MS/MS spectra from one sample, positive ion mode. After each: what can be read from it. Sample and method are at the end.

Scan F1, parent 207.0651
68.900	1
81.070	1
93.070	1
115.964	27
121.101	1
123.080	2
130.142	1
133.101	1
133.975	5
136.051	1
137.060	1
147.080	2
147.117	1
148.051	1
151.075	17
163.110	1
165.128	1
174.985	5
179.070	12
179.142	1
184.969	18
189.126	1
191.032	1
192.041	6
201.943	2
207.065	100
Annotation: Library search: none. No confident formula. It comes off at 4.0 min.

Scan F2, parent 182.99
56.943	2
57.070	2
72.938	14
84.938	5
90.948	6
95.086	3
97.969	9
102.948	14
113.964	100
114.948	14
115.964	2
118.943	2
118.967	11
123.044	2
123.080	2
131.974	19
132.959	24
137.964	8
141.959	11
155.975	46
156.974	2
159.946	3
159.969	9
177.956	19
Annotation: Reads as inorganic or metal-containing ion. It comes off at 4.0 min.

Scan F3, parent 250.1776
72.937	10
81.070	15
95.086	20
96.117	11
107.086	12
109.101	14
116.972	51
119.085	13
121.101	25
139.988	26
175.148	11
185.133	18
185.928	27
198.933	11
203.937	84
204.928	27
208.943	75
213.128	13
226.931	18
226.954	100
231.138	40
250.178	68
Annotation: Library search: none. No confident formula. Fragments with one fitting formula: 109.101 C8H13+, 95.086 C7H11+, 81.070 C6H9+. It comes off at 4.0 min.

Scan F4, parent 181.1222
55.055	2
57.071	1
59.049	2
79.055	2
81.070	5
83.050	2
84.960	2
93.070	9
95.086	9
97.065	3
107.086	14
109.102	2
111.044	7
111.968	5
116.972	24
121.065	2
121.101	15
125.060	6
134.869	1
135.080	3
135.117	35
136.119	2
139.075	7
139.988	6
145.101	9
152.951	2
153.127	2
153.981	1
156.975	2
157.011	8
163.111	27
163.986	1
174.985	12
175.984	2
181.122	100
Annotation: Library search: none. No confident formula. Fragments with one fitting formula: 163.111 C11H15O+, 135.080 C9H11O+, 125.060 C7H9O2+, 121.065 C8H9O+, 111.044 C6H7O2+, 109.102 C8H13+, 107.086 C8H11+, 97.065 C6H9O+, 95.086 C7H11+, 93.070 C7H9+, 83.050 C5H7O+, 81.070 C6H9+, 79.055 C6H7+. It comes off at 4.0 min.

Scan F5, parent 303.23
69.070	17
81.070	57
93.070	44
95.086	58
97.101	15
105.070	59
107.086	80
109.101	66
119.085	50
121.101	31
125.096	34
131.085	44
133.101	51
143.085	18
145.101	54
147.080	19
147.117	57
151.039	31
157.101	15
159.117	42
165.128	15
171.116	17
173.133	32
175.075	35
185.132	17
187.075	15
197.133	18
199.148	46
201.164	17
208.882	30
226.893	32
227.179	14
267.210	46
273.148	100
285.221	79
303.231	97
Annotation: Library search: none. No confident formula. Fragments with one fitting formula: 165.128 C11H17O+, 143.085 C11H11+, 131.085 C10H11+, 125.096 C8H13O+, 119.085 C9H11+, 109.101 C8H13+, 107.086 C8H11+, 105.070 C8H9+, 97.101 C7H13+, 95.086 C7H11+, 93.070 C7H9+, 81.070 C6H9+, 69.070 C5H9+. It comes off at 4.0 min.

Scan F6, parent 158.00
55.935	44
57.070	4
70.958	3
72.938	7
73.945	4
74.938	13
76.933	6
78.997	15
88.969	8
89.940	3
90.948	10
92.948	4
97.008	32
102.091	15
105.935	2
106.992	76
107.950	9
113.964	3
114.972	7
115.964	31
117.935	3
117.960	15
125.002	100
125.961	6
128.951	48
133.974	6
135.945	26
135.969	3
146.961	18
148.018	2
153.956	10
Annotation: Reads as inorganic or metal-containing ion. It comes off at 4.0 min.

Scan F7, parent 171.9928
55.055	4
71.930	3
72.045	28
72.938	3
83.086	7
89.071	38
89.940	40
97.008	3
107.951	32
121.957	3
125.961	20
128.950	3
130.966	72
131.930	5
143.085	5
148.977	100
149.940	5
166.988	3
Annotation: Reads as inorganic or metal-containing ion. It comes off at 4.0 min.

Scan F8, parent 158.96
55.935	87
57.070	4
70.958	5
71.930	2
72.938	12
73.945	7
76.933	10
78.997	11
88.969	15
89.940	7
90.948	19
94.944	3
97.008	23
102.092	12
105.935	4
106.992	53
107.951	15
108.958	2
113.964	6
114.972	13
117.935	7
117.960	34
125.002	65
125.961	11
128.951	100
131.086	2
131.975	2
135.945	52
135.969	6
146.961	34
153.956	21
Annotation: Reads as inorganic or metal-containing ion. It comes off at 4.0 min.

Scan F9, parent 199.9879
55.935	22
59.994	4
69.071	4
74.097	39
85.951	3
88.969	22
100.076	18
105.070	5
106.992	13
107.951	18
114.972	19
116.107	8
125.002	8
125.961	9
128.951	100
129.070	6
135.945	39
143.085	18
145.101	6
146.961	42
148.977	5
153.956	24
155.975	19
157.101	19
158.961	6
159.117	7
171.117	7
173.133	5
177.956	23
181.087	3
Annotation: Reads as iron adduct ion (FeC5H8N2O3+). It comes off at 4.0 min.

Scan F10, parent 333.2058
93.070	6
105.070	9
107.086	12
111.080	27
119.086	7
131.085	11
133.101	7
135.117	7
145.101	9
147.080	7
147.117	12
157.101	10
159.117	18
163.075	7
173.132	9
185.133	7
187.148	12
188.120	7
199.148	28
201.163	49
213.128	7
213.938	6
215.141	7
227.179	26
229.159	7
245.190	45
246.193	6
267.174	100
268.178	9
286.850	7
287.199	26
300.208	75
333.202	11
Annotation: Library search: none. No confident formula. Fragments with one fitting formula: 159.117 C12H15+, 157.101 C12H13+, 147.080 C10H11O+, 145.101 C11H13+, 131.085 C10H11+, 119.086 C9H11+, 111.080 C7H11O+, 107.086 C8H11+, 105.070 C8H9+, 93.070 C7H9+. It comes off at 4.0 min.

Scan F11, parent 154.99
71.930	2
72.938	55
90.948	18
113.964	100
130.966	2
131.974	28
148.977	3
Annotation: Reads as inorganic or metal-containing ion. It comes off at 4.0 min.

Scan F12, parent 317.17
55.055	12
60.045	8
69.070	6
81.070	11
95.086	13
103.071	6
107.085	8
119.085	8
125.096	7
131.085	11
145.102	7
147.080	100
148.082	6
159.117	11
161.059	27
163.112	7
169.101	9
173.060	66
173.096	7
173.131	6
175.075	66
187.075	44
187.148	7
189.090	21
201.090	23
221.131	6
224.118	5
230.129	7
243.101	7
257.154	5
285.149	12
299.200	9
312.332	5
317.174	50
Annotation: Reads as calcium adduct ion (CaC14H31NO2S+). It comes off at 4.0 min.

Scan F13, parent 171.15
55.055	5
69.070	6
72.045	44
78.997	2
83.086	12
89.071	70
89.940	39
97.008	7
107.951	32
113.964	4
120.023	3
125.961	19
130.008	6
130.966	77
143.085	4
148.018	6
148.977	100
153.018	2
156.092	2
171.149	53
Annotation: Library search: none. No confident formula. Fragments with one fitting formula: 89.071 C3H9N2O+, 83.086 C6H11+, 72.045 C3H6NO+, 69.070 C5H9+. It comes off at 4.0 min.

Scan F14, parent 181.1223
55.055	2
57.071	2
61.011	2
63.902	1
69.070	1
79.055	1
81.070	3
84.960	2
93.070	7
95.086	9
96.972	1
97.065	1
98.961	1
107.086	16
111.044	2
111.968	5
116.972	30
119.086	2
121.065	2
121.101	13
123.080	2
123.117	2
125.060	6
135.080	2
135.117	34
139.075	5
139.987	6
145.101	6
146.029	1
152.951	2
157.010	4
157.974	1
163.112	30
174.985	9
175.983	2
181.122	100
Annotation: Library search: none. No confident formula. Fragments with one fitting formula: 163.112 C11H15O+, 135.080 C9H11O+, 125.060 C7H9O2+, 123.080 C8H11O+, 121.065 C8H9O+, 119.086 C9H11+, 111.044 C6H7O2+, 107.086 C8H11+, 95.086 C7H11+, 93.070 C7H9+, 81.070 C6H9+, 55.055 C4H7+. It comes off at 4.0 min.

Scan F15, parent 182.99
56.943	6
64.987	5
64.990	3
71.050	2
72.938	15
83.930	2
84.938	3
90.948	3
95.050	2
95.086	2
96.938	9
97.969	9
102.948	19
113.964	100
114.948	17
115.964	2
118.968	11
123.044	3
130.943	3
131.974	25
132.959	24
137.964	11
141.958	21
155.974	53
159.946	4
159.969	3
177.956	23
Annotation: Reads as inorganic or metal-containing ion. It comes off at 4.0 min.

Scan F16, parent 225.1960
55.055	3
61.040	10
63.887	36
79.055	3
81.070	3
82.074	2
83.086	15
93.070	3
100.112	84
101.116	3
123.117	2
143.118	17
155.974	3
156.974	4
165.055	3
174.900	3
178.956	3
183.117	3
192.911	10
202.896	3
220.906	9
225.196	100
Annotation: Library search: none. No confident formula. Fragments with one fitting formula: 143.118 C7H15N2O+, 100.112 C6H14N+, 83.086 C6H11+. It comes off at 4.0 min.

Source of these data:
Sample origin: Euphorbiaceae
MS platform: Q-Exactive Plus
Study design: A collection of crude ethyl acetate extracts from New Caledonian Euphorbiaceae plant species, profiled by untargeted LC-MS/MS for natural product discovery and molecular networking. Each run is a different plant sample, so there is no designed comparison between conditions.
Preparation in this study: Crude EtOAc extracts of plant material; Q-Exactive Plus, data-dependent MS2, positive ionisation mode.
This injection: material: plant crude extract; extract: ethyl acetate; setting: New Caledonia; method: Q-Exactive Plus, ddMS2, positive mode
Data set: New Caledonian Euphorbiaceae part1
Keywords: euphorbiaceae, new-caledonia
